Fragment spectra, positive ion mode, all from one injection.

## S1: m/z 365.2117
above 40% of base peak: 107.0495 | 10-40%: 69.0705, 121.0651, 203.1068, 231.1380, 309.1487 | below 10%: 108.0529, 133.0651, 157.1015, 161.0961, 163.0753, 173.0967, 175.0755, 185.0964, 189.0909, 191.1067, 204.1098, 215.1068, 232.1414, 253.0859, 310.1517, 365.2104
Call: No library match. No formula scored well. Small ions: 107.0495 C7H7O+, 69.0705 C5H9+. It comes off at 4.9 min.

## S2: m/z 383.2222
above 40% of base peak: 107.0494 | 10-40%: 69.0705, 121.0650, 203.1067 | below 10%: 63.9949, 81.0704, 93.0703, 95.0858, 108.0528, 109.1011, 114.0914, 161.0959, 161.1325, 175.0755, 175.1484, 189.0911, 204.1103, 215.1068, 221.1173, 253.0858, 255.1014, 309.1483
Call: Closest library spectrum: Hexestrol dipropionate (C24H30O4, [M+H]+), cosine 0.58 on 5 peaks; too weak to name it. No formula scored well. Small ions: 107.0494 C7H7O+, 69.0705 C5H9+. It comes off at 4.9 min.

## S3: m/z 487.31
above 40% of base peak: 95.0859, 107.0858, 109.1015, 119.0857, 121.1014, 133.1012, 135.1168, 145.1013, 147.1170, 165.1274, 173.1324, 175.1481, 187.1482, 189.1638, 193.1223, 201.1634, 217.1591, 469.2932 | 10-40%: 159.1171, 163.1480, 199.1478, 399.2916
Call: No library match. No formula scored well. Small ions: 173.1324 C13H17+, 163.1480 C12H19+, 119.0857 C9H11+, 109.1015 C8H13+, 107.0858 C8H11+, 95.0859 C7H11+. It comes off at 5.1 min.

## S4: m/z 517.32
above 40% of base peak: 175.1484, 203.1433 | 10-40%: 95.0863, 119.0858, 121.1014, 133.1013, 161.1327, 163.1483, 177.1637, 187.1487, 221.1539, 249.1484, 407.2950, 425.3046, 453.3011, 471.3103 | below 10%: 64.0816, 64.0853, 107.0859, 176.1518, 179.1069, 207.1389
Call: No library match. No formula scored well. Small ions: 163.1483 C12H19+, 119.0858 C9H11+, 107.0859 C8H11+, 95.0863 C7H11+. It comes off at 5.0 min.

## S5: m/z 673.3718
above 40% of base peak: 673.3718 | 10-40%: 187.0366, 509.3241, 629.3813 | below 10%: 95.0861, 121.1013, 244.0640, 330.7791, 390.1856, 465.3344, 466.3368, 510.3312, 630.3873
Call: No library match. No formula scored well. Small ions: 95.0861 C7H11+. It comes off at 5.1 min.

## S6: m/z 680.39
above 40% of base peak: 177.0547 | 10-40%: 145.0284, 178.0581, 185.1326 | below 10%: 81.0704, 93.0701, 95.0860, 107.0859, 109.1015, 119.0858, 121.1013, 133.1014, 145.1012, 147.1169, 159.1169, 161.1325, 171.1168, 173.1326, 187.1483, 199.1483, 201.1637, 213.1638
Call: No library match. No formula scored well. Small ions: 173.1326 C13H17+, 171.1168 C13H15+, 119.0858 C9H11+, 109.1015 C8H13+, 107.0859 C8H11+, 95.0860 C7H11+, 93.0701 C7H9+, 81.0704 C6H9+. It comes off at 4.9 min.

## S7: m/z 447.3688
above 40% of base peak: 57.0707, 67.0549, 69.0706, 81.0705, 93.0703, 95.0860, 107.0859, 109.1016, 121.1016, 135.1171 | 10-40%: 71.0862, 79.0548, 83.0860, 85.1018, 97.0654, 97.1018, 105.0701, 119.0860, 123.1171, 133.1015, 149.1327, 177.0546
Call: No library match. No formula scored well. Small ions: 149.1327 C11H17+, 119.0860 C9H11+, 109.1016 C8H13+, 107.0859 C8H11+, 105.0701 C8H9+, 97.1018 C7H13+, 97.0654 C6H9O+, 95.0860 C7H11+, 93.0703 C7H9+, 85.1018 C6H13+, 83.0860 C6H11+, 81.0705 C6H9+, 79.0548 C6H7+, 71.0862 C5H11+, 69.0706 C5H9+, 67.0549 C5H7+, 57.0707 C4H9+. It comes off at 5.2 min.

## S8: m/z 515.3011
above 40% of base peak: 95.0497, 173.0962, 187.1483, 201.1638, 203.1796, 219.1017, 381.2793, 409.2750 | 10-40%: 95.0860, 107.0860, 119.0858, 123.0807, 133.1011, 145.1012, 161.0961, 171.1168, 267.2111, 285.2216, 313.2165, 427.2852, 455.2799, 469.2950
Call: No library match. No formula scored well. Small ions: 171.1168 C13H15+, 119.0858 C9H11+, 107.0860 C8H11+, 95.0860 C7H11+, 95.0497 C6H7O+. It comes off at 4.9 min.

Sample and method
Species: Euphorbiaceae
Acquired on: Q-Exactive Plus
Preparation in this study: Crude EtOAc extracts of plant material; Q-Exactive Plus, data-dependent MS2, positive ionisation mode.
Setting: New Caledonia
Extract: ethyl acetate
Material: plant crude extract
Method: Q-Exactive Plus, ddMS2, positive mode
Title: New Caledonian Euphorbiaceae part1
Keywords: euphorbiaceae, new-caledonia
